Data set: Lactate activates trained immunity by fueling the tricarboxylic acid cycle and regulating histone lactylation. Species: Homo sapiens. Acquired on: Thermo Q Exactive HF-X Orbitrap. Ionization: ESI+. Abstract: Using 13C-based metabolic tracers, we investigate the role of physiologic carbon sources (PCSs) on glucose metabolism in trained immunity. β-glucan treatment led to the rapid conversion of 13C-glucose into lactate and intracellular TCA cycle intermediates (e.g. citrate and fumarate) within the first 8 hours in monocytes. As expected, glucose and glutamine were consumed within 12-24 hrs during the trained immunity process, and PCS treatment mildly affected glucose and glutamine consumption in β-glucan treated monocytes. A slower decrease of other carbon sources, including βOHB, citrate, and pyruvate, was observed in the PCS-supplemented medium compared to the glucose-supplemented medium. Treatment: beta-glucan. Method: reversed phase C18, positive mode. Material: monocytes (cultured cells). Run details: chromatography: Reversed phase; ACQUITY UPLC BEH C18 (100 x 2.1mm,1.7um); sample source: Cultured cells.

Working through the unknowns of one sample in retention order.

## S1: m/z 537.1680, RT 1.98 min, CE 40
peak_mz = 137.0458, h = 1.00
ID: Composition C20H25N8O10+; not identified further. This scan alone may not settle the call. Estimated probability 0.97.
Chance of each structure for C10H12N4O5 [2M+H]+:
Inosine, O=c1nc[nH]c2c1ncn2C1OC(CO)C(O)C1O 30%
something else 70%
Peaks:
137.0458 C5H5N4O+

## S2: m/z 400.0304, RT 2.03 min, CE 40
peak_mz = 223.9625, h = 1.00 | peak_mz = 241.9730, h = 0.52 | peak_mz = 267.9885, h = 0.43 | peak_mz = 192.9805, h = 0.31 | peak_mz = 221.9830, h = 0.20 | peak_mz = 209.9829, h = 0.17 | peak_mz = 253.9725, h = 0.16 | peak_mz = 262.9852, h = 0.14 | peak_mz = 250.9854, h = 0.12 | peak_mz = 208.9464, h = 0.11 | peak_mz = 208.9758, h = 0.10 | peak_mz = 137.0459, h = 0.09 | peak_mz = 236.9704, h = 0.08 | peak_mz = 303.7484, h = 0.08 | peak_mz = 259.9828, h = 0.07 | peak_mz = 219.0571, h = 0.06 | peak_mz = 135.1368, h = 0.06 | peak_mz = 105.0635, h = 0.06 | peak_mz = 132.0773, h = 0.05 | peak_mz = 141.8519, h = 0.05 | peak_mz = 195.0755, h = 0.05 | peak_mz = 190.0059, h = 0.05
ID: Reads as inorganic or metal-containing ion. Estimated probability 0.80.

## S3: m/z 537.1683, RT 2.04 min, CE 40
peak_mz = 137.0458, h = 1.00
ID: Composition C20H25N8O10+; not identified further. This scan alone may not settle the call. Estimated probability 0.97.
Chance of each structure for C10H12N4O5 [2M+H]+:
Inosine, O=c1nc[nH]c2c1ncn2C1OC(CO)C(O)C1O 30%
something else 70%
Peaks:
137.0458 C5H5N4O+

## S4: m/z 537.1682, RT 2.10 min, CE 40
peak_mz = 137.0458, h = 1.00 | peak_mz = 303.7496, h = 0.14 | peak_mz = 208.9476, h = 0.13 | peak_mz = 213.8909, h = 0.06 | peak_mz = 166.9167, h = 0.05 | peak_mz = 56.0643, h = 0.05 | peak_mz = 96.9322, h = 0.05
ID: Composition C20H25N8O10+; not identified further. This scan alone may not settle the call. Estimated probability 0.97.
Chance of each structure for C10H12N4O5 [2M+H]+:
Inosine, O=c1nc[nH]c2c1ncn2C1OC(CO)C(O)C1O 30%
something else 70%
Peaks:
137.0458 C5H5N4O+

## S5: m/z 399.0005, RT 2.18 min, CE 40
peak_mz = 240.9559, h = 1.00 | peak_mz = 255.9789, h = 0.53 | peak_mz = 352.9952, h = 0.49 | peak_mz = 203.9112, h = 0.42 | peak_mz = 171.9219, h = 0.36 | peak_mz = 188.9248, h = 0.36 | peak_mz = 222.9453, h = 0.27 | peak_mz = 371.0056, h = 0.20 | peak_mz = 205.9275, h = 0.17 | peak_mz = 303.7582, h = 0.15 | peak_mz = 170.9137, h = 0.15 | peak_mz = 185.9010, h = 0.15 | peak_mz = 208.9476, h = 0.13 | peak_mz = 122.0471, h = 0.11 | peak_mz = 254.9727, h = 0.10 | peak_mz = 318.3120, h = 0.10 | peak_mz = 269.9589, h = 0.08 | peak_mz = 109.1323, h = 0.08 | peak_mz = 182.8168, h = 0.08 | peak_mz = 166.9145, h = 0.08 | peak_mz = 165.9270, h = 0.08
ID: Reads as inorganic or metal-containing ion. Estimated probability 0.80.

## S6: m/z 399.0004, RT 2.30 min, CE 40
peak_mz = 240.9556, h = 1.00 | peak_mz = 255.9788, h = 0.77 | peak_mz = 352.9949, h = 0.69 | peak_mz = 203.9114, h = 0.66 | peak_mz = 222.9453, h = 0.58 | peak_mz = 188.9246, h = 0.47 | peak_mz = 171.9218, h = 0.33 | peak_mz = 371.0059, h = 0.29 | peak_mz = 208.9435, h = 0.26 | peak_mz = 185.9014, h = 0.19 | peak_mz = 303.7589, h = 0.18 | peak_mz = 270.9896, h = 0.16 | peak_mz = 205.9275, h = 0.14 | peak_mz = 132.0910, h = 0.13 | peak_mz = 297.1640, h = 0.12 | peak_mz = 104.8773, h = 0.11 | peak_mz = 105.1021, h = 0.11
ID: Reads as inorganic or metal-containing ion. Estimated probability 0.80.

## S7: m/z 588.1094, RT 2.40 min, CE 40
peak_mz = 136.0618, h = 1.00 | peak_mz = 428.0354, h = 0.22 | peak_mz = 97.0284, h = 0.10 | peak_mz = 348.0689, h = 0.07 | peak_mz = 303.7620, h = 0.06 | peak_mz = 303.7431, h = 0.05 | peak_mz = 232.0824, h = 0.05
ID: Tentatively CCOC1OC(COP(=O)(O)OP(=O)(O)OCC2OC(n3cnc4c(N)ncnc43)C(O)C2O)C(O)C1O or a related isomer (C17H27N5O14P2, [M+H]+). Class: Purine nucleotides. Estimated probability 0.70.
Chance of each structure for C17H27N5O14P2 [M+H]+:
CCOC1OC(COP(=O)(O)OP(=O)(O)OCC2OC(n3cnc4c(N)ncnc43)C(O)C2O)C(O)C1O 70%
something else 30%
Peaks:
97.0284 C5H5O2+
136.0618 C5H6N5+

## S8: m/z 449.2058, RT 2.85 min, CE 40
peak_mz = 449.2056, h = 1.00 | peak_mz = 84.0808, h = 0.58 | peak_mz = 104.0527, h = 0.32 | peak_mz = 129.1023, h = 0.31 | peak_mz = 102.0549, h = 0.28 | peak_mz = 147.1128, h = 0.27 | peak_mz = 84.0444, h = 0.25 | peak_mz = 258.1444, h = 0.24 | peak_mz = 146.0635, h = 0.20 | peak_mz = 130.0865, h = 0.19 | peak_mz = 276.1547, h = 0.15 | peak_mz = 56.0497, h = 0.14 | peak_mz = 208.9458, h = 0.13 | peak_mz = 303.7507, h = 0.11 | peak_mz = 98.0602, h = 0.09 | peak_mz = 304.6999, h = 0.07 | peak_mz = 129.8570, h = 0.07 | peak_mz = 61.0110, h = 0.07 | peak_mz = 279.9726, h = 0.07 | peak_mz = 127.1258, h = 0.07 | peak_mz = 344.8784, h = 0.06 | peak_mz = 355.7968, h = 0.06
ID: C18H33N4O7S+; most likely C18H32N4O7S as [M+H]+. No structure assigned. Estimated probability 0.84.
Chance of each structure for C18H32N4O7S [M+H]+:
CSCCC(NC(C)=O)C(=O)NC(CCC(=O)O)C(=O)NC(CCCCN)C(=O)O (in silico) 21%
something else 79%
Peaks:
56.0497 C3H6N+
61.0110 C2H5S+
84.0444 C4H6NO+
84.0808 C5H10N+
98.0602 C5H8NO+
102.0549 C4H8NO2+
104.0527 C4H10NS+
129.1023 C6H13N2O+
130.0865 C6H12NO2+
146.0635 C6H12NOS+
147.1128 C6H15N2O2+
258.1444 C11H20N3O4+
276.1547 C11H22N3O5+
449.2056 C18H33N4O7S+ (precursor)

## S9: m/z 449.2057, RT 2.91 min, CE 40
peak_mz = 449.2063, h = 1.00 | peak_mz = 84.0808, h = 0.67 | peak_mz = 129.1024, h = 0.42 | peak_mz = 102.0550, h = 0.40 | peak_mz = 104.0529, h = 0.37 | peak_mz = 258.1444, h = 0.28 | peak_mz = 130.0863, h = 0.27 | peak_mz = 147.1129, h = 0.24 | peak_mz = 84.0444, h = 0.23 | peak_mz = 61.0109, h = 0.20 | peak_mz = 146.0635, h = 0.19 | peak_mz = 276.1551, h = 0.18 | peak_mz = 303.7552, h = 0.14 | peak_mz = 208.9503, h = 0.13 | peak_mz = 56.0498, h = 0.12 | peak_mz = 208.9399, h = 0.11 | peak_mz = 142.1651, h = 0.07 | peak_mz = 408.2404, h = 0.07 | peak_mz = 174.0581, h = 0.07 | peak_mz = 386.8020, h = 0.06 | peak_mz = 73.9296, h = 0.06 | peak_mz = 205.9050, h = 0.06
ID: C18H33N4O7S+; most likely C18H32N4O7S as [M+H]+. No structure assigned. Estimated probability 0.84.
Chance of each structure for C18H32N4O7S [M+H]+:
CSCCC(NC(C)=O)C(=O)NC(CCC(=O)O)C(=O)NC(CCCCN)C(=O)O (in silico) 21%
something else 79%
Peaks:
56.0498 C3H6N+
61.0109 C2H5S+
84.0444 C4H6NO+
84.0808 C5H10N+
102.0550 C4H8NO2+
104.0529 C4H10NS+
129.1024 C6H13N2O+
130.0863 C6H12NO2+
146.0635 C6H12NOS+
147.1129 C6H15N2O2+
174.0581 C7H12NO2S+
208.9503 C3HN2O7S+
258.1444 C11H20N3O4+
276.1551 C11H22N3O5+
449.2063 C18H33N4O7S+ (precursor)

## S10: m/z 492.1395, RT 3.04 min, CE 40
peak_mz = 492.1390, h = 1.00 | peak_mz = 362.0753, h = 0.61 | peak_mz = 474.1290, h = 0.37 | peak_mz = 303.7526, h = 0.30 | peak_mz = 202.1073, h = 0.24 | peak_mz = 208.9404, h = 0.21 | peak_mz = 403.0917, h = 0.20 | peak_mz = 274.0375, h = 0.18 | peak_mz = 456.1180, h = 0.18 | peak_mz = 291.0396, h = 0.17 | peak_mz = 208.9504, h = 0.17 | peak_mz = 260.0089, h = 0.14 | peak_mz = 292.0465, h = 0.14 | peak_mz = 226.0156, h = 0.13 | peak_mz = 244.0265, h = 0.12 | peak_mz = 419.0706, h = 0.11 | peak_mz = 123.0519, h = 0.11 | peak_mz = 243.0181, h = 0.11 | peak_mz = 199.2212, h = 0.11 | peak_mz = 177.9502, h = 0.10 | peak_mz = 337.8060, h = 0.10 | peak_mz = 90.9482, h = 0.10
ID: Precursor loses H2O to 474.1290, 2 H2O to 456.1180.

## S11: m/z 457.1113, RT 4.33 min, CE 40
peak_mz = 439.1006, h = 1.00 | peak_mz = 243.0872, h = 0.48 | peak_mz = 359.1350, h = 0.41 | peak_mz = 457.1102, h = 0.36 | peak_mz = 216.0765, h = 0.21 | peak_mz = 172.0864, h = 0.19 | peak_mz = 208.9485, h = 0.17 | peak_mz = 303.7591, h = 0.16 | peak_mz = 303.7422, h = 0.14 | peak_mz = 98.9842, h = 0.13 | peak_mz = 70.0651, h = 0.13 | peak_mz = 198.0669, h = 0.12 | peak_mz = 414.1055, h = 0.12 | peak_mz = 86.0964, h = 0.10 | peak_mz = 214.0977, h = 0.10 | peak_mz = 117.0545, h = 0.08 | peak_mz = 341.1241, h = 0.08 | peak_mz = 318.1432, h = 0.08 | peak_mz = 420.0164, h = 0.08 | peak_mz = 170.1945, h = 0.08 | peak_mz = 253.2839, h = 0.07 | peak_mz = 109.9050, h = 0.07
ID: [M+H]+ of C17H21N4O9P, probably flavin mononucleotide, Cc1cc2nc3c(O)nc(=O)nc-3n(CC(O)C(O)C(O)COP(=O)(O)O)c2cc1C. Estimated probability 0.81.
Chance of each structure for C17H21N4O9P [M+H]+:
flavin mononucleotide, Cc1cc2nc3c(O)nc(=O)nc-3n(CC(O)C(O)C(O)COP(=O)(O)O)c2cc1C 81%
Cc1ccc2c(nc3c(=O)[nH]c(=O)nc-3n2CC(O)C(O)C(O)COP(=O)(O)O)c1C 7%
Cc1cc2nc3c(=O)[nH]c(=O)nc-3n(CC(O)C(OP(=O)(O)O)C(O)CO)c2cc1C 5%
Cc1cc2nc3c(=O)[nH]c(=O)nc-3n(CC(O)C(O)C(CO)OP(=O)(O)O)c2cc1C 3%
something else 4%
Peaks:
70.0651 C4H8N+
86.0964 C5H12N+
98.9842 H4O4P+
117.0545 C5H9O3+
172.0864 C10H10N3+
208.9485 C4H2O8P+
214.0977 C12H12N3O+
216.0765 C11H10N3O2+
359.1350 C17H19N4O5+ (*CC(O)C(O)C(O)Cn1c2nc(=O)nc(O)c-2nc2cc(C)c(C)cc21)
414.1055 C16H21N3O8P+ loss of HNCO
439.1006 C17H20N4O8P+ loss of H2O
457.1102 C17H22N4O9P+ (precursor)

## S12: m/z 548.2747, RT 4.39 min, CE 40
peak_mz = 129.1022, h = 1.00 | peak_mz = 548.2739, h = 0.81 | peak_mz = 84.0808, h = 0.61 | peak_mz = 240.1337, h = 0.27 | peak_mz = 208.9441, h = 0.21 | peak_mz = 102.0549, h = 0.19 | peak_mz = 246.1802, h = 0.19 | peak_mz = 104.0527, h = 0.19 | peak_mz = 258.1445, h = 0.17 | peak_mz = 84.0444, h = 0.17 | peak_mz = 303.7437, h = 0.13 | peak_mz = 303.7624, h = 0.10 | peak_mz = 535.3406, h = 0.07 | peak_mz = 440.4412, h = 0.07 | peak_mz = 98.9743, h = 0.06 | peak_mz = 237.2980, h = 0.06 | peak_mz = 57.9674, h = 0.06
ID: Fragments with one fitting formula: 129.1022 C6H13N2O+, 102.0549 C4H8NO2+, 84.0808 C5H10N+, 84.0444 C4H6NO+.

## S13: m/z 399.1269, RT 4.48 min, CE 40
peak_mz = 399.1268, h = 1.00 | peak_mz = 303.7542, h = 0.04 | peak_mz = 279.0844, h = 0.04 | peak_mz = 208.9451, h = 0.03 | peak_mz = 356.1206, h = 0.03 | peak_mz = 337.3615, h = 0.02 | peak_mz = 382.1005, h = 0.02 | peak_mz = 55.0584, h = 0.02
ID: Composition C17H20N4NaO6+; not identified further.

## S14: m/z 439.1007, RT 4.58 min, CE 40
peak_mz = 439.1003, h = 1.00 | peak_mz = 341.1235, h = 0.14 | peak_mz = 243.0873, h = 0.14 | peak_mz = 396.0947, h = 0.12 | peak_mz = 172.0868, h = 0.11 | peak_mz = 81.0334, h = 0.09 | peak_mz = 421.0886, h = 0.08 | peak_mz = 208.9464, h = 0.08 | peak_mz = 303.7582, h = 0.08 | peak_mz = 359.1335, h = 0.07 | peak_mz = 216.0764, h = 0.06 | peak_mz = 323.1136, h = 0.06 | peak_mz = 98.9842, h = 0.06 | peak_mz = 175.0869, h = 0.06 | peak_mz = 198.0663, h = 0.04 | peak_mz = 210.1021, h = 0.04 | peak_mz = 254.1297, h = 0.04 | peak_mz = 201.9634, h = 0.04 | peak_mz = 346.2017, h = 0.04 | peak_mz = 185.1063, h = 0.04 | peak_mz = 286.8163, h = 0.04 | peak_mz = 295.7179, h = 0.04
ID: C17H20N4O8P+; most likely C17H19N4O8P as [M+H]+. No structure assigned. Estimated probability 0.83.
Chance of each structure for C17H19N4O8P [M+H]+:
Cc1cc2nc3c(O)nc(=O)nc-3n(CC(O)C(O)C3COP(=O)(O)O3)c2cc1C 14%
something else 86%
Peaks:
81.0334 C5H5O+
98.9842 H4O4P+
172.0868 C10H10N3+
175.0869 C10H11N2O+
185.1063 C12H13N2+
198.0663 C11H8N3O+
210.1021 C13H12N3+
216.0764 C11H10N3O2+
243.0873 C12H11N4O2+
254.1297 C15H16N3O+
341.1235 C17H17N4O4+ loss of H3PO4
359.1335 C17H19N4O5+ loss of HPO3
396.0947 C16H19N3O7P+ loss of HNCO
439.1003 C17H20N4O8P+ (precursor)

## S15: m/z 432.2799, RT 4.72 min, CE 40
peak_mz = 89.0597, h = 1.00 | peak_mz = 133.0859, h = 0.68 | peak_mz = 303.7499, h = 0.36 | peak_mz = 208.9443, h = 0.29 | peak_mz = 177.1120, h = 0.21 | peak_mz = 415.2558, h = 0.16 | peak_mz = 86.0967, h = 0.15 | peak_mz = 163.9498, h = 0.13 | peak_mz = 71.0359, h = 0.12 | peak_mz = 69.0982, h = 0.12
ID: [M+NH4]+ of C18H38O10, probably Nonaethylene glycol, OCCOCCOCCOCCOCCOCCOCCOCCOCCO. Class: Organooxygen compounds. Estimated probability 0.83.
Chance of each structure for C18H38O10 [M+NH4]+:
Nonaethylene glycol, OCCOCCOCCOCCOCCOCCOCCOCCOCCO 83%
something else 17%
Peaks:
89.0597 C4H9O2+ (*CCOCCO)
133.0859 C6H13O3+ (*CCOCCOCCO)
177.1120 C8H17O4+ (*CCOCCOCCOCCO)

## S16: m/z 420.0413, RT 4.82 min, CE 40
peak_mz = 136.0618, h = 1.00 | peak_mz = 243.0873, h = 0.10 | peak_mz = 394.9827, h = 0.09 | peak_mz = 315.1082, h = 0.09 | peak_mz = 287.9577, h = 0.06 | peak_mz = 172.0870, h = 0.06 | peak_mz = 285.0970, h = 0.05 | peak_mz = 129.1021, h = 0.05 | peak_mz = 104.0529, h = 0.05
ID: Reads as multiply charged ion. Another ion of the same compound would help confirm this. Estimated probability 0.90.

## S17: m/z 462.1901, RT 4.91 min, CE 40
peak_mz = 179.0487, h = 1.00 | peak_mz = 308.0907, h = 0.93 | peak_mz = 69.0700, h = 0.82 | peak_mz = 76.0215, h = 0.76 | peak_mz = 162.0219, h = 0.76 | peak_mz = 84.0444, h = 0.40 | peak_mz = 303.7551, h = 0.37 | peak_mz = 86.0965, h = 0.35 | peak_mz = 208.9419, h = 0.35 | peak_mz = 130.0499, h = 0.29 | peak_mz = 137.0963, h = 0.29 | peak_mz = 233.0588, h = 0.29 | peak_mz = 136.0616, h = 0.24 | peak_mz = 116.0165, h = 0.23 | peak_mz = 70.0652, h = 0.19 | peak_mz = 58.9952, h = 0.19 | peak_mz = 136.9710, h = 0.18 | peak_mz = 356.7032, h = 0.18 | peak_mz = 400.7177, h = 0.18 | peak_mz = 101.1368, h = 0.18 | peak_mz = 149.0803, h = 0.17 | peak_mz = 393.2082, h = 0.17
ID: C19H32N3O8S+; most likely C19H31N3O8S as [M+H]+. No structure assigned. Class: Carboxylic acids and derivatives. Estimated probability 0.88.
Peaks:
58.9952 C2H3S+
69.0700 C5H9+
70.0652 C4H8N+
76.0215 C2H6NS+
84.0444 C4H6NO+
86.0965 C5H12N+
116.0165 C4H6NOS+
130.0499 C5H8NO3+
136.9710 C2HO7+
137.0963 C9H13O+
149.0803 C6H13O4+
162.0219 C5H8NO3S+
308.0907 C10H18N3O6S+

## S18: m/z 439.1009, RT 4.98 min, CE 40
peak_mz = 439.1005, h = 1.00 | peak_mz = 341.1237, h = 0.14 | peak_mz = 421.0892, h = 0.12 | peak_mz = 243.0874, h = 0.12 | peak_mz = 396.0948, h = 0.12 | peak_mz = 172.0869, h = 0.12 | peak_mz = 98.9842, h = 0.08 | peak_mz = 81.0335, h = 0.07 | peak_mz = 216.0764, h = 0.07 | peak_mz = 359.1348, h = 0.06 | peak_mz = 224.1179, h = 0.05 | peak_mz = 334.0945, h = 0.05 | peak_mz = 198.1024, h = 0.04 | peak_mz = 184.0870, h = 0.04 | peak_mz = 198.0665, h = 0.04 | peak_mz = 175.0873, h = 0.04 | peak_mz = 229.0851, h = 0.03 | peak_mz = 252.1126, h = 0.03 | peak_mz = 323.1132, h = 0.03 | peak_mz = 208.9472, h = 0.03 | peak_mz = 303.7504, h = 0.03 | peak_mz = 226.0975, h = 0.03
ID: C17H20N4O8P+; most likely C17H19N4O8P as [M+H]+. No structure assigned. Estimated probability 0.86.
Chance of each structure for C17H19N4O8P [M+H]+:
Cc1cc2nc3c(O)nc(=O)nc-3n(CC(O)C(O)C3COP(=O)(O)O3)c2cc1C 14%
something else 86%
Peaks:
81.0335 C5H5O+
98.9842 H4O4P+
172.0869 C10H10N3+
184.0870 C11H10N3+
198.0665 C11H8N3O+
198.1024 C12H12N3+
216.0764 C11H10N3O2+
224.1179 C14H14N3+
226.0975 C13H12N3O+
243.0874 C12H11N4O2+
252.1126 C15H14N3O+
334.0945 C15H17N3O4P+
341.1237 C17H17N4O4+ loss of H3PO4
359.1348 C17H19N4O5+ loss of HPO3
396.0948 C16H19N3O7P+ loss of HNCO
421.0892 C17H18N4O7P+ loss of H2O
439.1005 C17H20N4O8P+ (precursor)

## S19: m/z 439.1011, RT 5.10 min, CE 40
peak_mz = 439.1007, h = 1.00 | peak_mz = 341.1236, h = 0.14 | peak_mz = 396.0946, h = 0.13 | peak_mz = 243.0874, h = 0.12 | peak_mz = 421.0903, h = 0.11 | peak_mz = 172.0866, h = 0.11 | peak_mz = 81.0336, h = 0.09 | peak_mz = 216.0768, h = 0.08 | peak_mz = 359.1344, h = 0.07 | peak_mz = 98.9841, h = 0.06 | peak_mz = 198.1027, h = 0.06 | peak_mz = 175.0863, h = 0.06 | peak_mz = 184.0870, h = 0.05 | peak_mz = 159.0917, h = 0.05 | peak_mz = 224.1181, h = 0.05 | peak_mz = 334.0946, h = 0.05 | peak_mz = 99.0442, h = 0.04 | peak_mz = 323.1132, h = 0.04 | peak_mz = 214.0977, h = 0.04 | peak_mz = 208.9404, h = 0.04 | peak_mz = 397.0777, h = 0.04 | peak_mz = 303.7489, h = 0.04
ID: C17H20N4O8P+; most likely C17H19N4O8P as [M+H]+. No structure assigned. Estimated probability 0.86.
Chance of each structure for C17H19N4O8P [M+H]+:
Cc1cc2nc3c(O)nc(=O)nc-3n(CC(O)C(O)C3COP(=O)(O)O3)c2cc1C 14%
something else 86%
Peaks:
81.0336 C5H5O+
98.9841 H4O4P+
99.0442 C5H7O2+
159.0917 C10H11N2+
172.0866 C10H10N3+
175.0863 C10H11N2O+
184.0870 C11H10N3+
198.1027 C12H12N3+
214.0977 C12H12N3O+
216.0768 C11H10N3O2+
224.1181 C14H14N3+
243.0874 C12H11N4O2+
334.0946 C15H17N3O4P+
341.1236 C17H17N4O4+ loss of H3PO4
359.1344 C17H19N4O5+ loss of HPO3
396.0946 C16H19N3O7P+ loss of HNCO
421.0903 C17H18N4O7P+ loss of H2O
439.1007 C17H20N4O8P+ (precursor)

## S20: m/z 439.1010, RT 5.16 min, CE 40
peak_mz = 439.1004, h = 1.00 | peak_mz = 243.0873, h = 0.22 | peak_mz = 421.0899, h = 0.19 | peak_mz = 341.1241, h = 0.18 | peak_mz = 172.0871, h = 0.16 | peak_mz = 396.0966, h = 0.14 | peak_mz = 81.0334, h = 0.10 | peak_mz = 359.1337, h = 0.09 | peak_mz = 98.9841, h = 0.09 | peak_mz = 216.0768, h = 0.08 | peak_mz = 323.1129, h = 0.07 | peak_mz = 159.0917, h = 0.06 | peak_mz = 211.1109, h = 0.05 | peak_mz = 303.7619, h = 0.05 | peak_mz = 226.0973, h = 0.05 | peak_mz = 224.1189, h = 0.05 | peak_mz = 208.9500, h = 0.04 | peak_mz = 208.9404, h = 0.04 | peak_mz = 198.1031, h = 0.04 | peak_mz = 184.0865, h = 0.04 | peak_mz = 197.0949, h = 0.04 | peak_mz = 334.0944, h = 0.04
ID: C17H20N4O8P+; most likely C17H19N4O8P as [M+H]+. No structure assigned. Estimated probability 0.72.
Chance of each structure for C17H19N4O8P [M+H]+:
Cc1cc2nc3c(O)nc(=O)nc-3n(CC(O)C(O)C3COP(=O)(O)O3)c2cc1C 14%
Cc1cc2nc3c(=O)[nH]c(=O)nc-3n(CC(O)C3OP(=O)(O)OCC3O)c2cc1C (in silico) 5%
Cc1cc2nc3c(=O)[nH]c(=O)nc-3n(C=CC(O)C(O)COP(=O)(O)O)c2cc1C (in silico) 3%
something else 78%
Peaks:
81.0334 C5H5O+
98.9841 H4O4P+
159.0917 C10H11N2+
172.0871 C10H10N3+
184.0865 C11H10N3+
198.1031 C12H12N3+
216.0768 C11H10N3O2+
226.0973 C13H12N3O+
334.0944 C15H17N3O4P+
341.1241 C17H17N4O4+ loss of H3PO4
359.1337 C17H19N4O5+ loss of HPO3
396.0966 C16H19N3O7P+ loss of HNCO
421.0899 C17H18N4O7P+ loss of H2O
439.1004 C17H20N4O8P+ (precursor)

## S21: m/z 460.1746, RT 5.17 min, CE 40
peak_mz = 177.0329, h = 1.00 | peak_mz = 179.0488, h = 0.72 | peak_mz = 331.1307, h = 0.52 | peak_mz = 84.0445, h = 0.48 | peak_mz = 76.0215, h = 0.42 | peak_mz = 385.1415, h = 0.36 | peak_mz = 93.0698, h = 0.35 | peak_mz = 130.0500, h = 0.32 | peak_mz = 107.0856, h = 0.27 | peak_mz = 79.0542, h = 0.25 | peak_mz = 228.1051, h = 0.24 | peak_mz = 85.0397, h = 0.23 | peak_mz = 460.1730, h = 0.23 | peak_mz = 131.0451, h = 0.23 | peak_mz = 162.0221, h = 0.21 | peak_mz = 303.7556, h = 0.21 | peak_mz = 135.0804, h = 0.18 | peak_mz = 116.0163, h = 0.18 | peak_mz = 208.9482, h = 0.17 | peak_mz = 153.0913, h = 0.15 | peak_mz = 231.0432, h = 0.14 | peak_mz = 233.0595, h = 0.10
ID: Best ion formula, uncertain: C19H30N3O8S+. Estimated probability 0.59.
Chance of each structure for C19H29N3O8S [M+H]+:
CCC=CC=CC(CC(=O)O)SCC(NC(=O)CCC(N)C(=O)O)C(=O)NCC(=O)O (in silico) 18%
something else 82%
Peaks:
76.0215 C2H6NS+
79.0542 C6H7+
84.0445 C4H6NO+
85.0397 C3H5N2O+
93.0698 C7H9+
107.0856 C8H11+
116.0163 C4H6NOS+
130.0500 C5H8NO3+
131.0451 C4H7N2O3+
135.0804 C9H11O+
153.0913 C9H13O2+
162.0221 C5H8NO3S+
228.1051 C11H18NO2S+
331.1307 C14H23N2O5S+
385.1415 C17H25N2O6S+ loss of C2H5NO2
460.1730 C19H30N3O8S+ (precursor)

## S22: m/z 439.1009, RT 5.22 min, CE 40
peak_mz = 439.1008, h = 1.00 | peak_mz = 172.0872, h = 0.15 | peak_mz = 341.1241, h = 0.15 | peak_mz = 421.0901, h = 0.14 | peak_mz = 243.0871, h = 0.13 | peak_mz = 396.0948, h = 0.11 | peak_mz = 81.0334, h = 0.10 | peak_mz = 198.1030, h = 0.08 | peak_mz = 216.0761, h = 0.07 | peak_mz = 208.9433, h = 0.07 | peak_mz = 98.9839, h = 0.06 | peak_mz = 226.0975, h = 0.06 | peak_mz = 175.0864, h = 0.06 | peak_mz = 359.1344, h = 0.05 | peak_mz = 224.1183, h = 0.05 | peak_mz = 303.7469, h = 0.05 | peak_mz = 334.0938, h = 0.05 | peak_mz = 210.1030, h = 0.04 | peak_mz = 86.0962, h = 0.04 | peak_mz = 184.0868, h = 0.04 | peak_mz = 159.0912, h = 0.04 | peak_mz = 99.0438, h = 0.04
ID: C17H20N4O8P+; most likely C17H19N4O8P as [M+H]+. No structure assigned. Estimated probability 0.72.
Chance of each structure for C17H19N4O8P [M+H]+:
Cc1cc2nc3c(O)nc(=O)nc-3n(CC(O)C(O)C3COP(=O)(O)O3)c2cc1C 14%
Cc1cc2nc3c(=O)[nH]c(=O)nc-3n(CC(O)C3OP(=O)(O)OCC3O)c2cc1C (in silico) 5%
Cc1cc2nc3c(=O)[nH]c(=O)nc-3n(C=CC(O)C(O)COP(=O)(O)O)c2cc1C (in silico) 3%
something else 78%
Peaks:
81.0334 C5H5O+
86.0962 C5H12N+
98.9839 H4O4P+
99.0438 C5H7O2+
159.0912 C10H11N2+
172.0872 C10H10N3+
175.0864 C10H11N2O+
184.0868 C11H10N3+
198.1030 C12H12N3+
210.1030 C13H12N3+
216.0761 C11H10N3O2+
224.1183 C14H14N3+
226.0975 C13H12N3O+
334.0938 C15H17N3O4P+
341.1241 C17H17N4O4+ loss of H3PO4
359.1344 C17H19N4O5+ loss of HPO3
396.0948 C16H19N3O7P+ loss of HNCO
421.0901 C17H18N4O7P+ loss of H2O
439.1008 C17H20N4O8P+ (precursor)
